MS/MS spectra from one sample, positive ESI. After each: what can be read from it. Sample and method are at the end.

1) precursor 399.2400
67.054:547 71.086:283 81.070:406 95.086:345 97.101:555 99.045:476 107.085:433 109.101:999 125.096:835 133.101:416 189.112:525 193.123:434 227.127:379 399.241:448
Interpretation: Best ion formula, uncertain: C21H35O7+. This scan alone may not settle the call. (p = 0.75). Observed at 286 s.
Assigned peaks: m/z 67.054 C5H7+; m/z 71.086 C5H11+; m/z 81.070 C6H9+; m/z 95.086 C7H11+; m/z 97.101 C7H13+; m/z 99.045 C5H7O2+; m/z 107.085 C8H11+; m/z 109.101 C8H13+; m/z 133.101 C10H13+; m/z 189.112 C9H17O4+; m/z 193.123 C12H17O2+; m/z 227.127 C12H19O4+; m/z 399.241 precursor

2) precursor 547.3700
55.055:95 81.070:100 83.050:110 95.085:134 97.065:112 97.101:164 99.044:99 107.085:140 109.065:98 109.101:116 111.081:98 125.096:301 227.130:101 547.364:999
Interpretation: Low-mass fragments fit 97.101 C7H13+, 81.070 C6H9+, 55.055 C4H7+. Observed at 286 s.

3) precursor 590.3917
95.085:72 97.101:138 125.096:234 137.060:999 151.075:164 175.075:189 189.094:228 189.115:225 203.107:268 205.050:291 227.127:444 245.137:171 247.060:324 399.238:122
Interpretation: Low-mass fragments fit 97.101 C7H13+. Observed at 287 s.

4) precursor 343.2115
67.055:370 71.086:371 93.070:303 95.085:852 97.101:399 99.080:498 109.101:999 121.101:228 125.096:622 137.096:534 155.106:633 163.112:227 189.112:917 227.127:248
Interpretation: C18H31O6+; most likely C18H30O6 as [M+H]+. No structure assigned. (p = 0.87). Observed at 288 s.
Assigned peaks: m/z 67.055 C5H7+; m/z 71.086 C5H11+; m/z 93.070 C7H9+; m/z 95.085 C7H11+; m/z 97.101 C7H13+; m/z 99.080 C6H11O+; m/z 109.101 C8H13+; m/z 121.101 C9H13+; m/z 137.096 C9H13O+; m/z 155.106 C9H15O2+; m/z 163.112 C11H15O+; m/z 189.112 C9H17O4+; m/z 227.127 C12H19O4+

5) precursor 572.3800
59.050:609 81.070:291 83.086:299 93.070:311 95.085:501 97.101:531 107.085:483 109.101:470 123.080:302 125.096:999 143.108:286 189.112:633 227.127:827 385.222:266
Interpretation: Tentative formulas, best first: C30H54NO9+ 0.19. Low-mass fragments fit 97.101 C7H13+, 83.086 C6H11+, 81.070 C6H9+, 59.050 C3H7O+. Observed at 292 s.

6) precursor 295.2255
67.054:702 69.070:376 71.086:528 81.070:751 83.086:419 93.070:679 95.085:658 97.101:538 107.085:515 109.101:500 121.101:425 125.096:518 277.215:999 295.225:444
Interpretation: C18H31O3+; most likely C18H30O3 as [M+H]+. No structure assigned. Class: Fatty Acyls. (p = 0.96). Observed at 294 s.
Assigned peaks: m/z 67.054 C5H7+; m/z 69.070 C5H9+; m/z 71.086 C5H11+; m/z 81.070 C6H9+; m/z 83.086 C6H11+; m/z 93.070 C7H9+; m/z 95.085 C7H11+; m/z 97.101 C7H13+; m/z 107.085 C8H11+; m/z 109.101 C8H13+; m/z 121.101 C9H13+; m/z 277.215 C18H29O2+ (loss of H2O); m/z 295.225 precursor

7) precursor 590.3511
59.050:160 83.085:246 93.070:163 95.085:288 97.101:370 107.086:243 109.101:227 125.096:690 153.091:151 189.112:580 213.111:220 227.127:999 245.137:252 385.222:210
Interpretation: Best ion formula, uncertain: C29H52NO11+. Observed at 294 s.
Assigned peaks: m/z 59.050 C3H7O+; m/z 83.085 C6H11+; m/z 93.070 C7H9+; m/z 95.085 C7H11+; m/z 97.101 C7H13+; m/z 107.086 C8H11+; m/z 109.101 C8H13+; m/z 153.091 C9H13O2+; m/z 189.112 C9H17O4+; m/z 213.111 C11H17O4+; m/z 227.127 C12H19O4+; m/z 245.137 C12H21O5+; m/z 385.222 C20H33O7+

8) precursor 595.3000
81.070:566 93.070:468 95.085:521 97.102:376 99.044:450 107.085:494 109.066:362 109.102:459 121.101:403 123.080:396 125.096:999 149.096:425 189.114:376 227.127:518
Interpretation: Low-mass fragments fit 121.101 C9H13+, 109.102 C8H13+, 97.102 C7H13+, 81.070 C6H9+. Observed at 295 s.

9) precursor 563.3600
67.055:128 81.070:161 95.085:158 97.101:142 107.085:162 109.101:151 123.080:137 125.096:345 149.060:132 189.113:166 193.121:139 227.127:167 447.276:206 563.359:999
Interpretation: Best ion formula, uncertain: C32H51O8+. This ion alone may not settle the call. (p = 0.55). Observed at 296 s.
Assigned peaks: m/z 67.055 C5H7+; m/z 81.070 C6H9+; m/z 95.085 C7H11+; m/z 97.101 C7H13+; m/z 107.085 C8H11+; m/z 109.101 C8H13+; m/z 149.060 C9H9O2+; m/z 189.113 C9H17O4+; m/z 193.121 C12H17O2+; m/z 227.127 C12H19O4+; m/z 447.276 C26H39O6+; m/z 563.359 precursor

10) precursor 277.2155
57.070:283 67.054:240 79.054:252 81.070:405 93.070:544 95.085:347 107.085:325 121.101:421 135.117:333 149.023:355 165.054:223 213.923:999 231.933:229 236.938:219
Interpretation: Composition C18H29O2+; not identified further. (p = 0.90). Observed at 302 s.
Assigned peaks: m/z 57.070 C4H9+; m/z 67.054 C5H7+; m/z 79.054 C6H7+; m/z 81.070 C6H9+; m/z 93.070 C7H9+; m/z 95.085 C7H11+; m/z 107.085 C8H11+; m/z 121.101 C9H13+; m/z 135.117 C10H15+

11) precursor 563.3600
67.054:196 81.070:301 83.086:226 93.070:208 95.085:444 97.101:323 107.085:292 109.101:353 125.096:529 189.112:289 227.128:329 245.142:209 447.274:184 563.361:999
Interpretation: Tentative formulas, best first: C32H51O8+ 0.14. Low-mass fragments fit 97.101 C7H13+, 83.086 C6H11+, 81.070 C6H9+, 67.054 C5H7+. Observed at 309 s.

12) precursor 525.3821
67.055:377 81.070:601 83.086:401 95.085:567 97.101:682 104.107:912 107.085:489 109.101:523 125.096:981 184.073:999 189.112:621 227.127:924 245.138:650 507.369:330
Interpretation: Losses from the precursor: H2O to 507.369. Low-mass fragments fit 104.107 C5H14NO+, 97.101 C7H13+, 83.086 C6H11+, 81.070 C6H9+, 67.055 C5H7+. Observed at 321 s.

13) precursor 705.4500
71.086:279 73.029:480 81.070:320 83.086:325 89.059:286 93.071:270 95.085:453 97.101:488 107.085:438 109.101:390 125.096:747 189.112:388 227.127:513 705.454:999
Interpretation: Low-mass fragments fit 97.101 C7H13+, 93.071 C7H9+, 89.059 C4H9O2+, 83.086 C6H11+, 81.070 C6H9+, 73.029 C3H5O2+, 71.086 C5H11+. Observed at 332 s.

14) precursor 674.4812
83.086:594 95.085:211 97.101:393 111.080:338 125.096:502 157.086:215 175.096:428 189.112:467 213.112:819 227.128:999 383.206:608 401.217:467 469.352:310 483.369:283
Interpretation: Best ion formula, uncertain: C36H68NO10+. Observed at 344 s.
Assigned peaks: m/z 83.086 C6H11+; m/z 95.085 C7H11+; m/z 97.101 C7H13+; m/z 111.080 C7H11O+; m/z 157.086 C8H13O3+; m/z 175.096 C8H15O4+; m/z 189.112 C9H17O4+; m/z 213.112 C11H17O4+; m/z 227.128 C12H19O4+; m/z 401.217 C20H33O8+; m/z 469.352 C27H49O6+; m/z 483.369 C28H51O6+

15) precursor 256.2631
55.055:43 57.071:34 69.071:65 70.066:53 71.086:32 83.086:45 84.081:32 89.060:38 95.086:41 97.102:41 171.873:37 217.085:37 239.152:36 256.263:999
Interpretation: C16H34NO+; most likely C16H33NO as [M+H]+. No structure assigned. (p = 0.79). Observed at 349 s.
Assigned peaks: m/z 55.055 C4H7+; m/z 57.071 C4H9+; m/z 69.071 C5H9+; m/z 70.066 C4H8N+; m/z 71.086 C5H11+; m/z 83.086 C6H11+; m/z 84.081 C5H10N+; m/z 95.086 C7H11+; m/z 97.102 C7H13+; m/z 256.263 precursor

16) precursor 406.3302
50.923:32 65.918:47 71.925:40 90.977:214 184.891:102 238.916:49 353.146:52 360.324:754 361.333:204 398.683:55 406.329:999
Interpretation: Best ion formula, uncertain: C25H44NO3+. This scan alone may not settle the call. (p = 0.83). Observed at 359 s.
Assigned peaks: m/z 360.324 C24H42NO+ (loss of CH2O2); m/z 406.329 precursor
Structure candidates for C25H43NO3 [M+H]+, most likely first: 2-amino-3-(4-hexadecoxyphenyl)propanoic acid, CCCCCCCCCCCCCCCCOc1ccc(CC(N)C(=O)O)cc1: 0.14; 2-(hexadecylamino)-3-(4-hydroxyphenyl)propanoic acid, CCCCCCCCCCCCCCCCNC(Cc1ccc(O)cc1)C(=O)O: 0.07; other: 0.79

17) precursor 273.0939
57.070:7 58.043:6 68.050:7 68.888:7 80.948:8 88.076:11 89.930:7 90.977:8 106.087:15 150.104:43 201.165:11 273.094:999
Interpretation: Best ion formula, uncertain: C10H18NaO7+. This ion alone may not settle the call. Observed at 360 s.

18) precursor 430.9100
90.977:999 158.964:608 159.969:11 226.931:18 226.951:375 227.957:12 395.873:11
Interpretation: Reads as inorganic or metal-containing ion. (p = 0.80). Observed at 360 s.

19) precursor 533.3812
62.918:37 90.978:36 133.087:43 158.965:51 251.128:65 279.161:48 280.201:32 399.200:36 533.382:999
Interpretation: C30H54NaO6+; most likely C30H54O6 as [M+Na]+. No structure assigned. This ion alone may not settle the call. (p = 0.88). Observed at 360 s.
Assigned peaks: m/z 90.978 C3NaO2+; m/z 251.128 C14H19O4+; m/z 279.161 C16H23O4+; m/z 533.382 precursor

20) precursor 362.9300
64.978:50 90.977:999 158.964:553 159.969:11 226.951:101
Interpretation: Reads as salt cluster ion (C2H9O10SNa6+). (p = 0.97). Observed at 362 s.

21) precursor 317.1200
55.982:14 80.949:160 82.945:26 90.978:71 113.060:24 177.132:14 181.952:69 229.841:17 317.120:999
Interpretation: Best ion formula, uncertain: C12H22NaO8+. This ion alone may not settle the call. Observed at 362 s.

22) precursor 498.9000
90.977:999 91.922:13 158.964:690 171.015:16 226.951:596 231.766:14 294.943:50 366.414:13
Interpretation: Reads as salt cluster ion (C7H3O10F6Na6+). (p = 0.96). Observed at 363 s.

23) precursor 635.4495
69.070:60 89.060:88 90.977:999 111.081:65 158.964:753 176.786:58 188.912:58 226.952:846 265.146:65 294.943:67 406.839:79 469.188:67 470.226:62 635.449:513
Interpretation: Best ion formula, uncertain: C33H64NO10+. What was isolated is the M+1 isotope of that ion. Observed at 363 s.

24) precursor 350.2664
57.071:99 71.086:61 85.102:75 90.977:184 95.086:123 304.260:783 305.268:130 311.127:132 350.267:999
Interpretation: Best ion formula, uncertain: C21H36NO3+. This scan alone may not settle the call. Observed at 364 s.

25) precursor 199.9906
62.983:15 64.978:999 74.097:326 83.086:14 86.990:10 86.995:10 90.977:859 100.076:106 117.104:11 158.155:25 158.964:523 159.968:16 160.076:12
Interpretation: Reads as inorganic or metal-containing ion. (p = 0.80). Observed at 365 s.

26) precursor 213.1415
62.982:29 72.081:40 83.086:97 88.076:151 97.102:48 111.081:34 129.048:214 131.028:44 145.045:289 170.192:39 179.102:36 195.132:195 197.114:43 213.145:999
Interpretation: Losses from the precursor: H2O to 195.132. Low-mass fragments fit 97.102 C7H13+, 83.086 C6H11+, 72.081 C4H10N+. Observed at 366 s.

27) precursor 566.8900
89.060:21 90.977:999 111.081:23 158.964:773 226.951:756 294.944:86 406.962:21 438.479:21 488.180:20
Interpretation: Reads as inorganic or metal-containing ion. (p = 0.80). Observed at 368 s.

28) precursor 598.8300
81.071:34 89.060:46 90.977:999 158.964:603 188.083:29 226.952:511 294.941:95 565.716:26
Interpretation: Reads as inorganic or metal-containing ion. (p = 0.80). Observed at 368 s.

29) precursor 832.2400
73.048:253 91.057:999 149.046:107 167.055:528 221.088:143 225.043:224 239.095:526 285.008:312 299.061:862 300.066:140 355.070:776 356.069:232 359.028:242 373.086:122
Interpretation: Reads as siloxane background ion. (p = 0.95). Observed at 368 s.

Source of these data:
Organism or sample type: Homo sapiens
Acquired on: Q Exactive
Preparation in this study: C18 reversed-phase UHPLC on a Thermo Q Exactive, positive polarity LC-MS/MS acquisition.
Material: feces
Method: C18 RP-UHPLC, positive mode, Q Exactive
Dataset: ONR HumanStudy
Tags: Sleep
Accession: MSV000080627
